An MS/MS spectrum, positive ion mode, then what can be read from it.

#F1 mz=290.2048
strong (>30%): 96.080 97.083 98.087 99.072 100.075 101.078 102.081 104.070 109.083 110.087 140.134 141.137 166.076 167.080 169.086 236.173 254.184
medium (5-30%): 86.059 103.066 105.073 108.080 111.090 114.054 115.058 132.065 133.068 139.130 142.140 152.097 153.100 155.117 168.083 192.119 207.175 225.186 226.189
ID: Neutral losses: 2 H2O to 254.184, 3 H2O to 236.173, CH2O2 + H2O to 226.189. Retention 7.7 min.

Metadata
Source given for the study: environmental samples
Acquired on: Q Exactive
Setting: dark incubation experiment
Extract: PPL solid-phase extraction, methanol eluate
Time: initial
Material: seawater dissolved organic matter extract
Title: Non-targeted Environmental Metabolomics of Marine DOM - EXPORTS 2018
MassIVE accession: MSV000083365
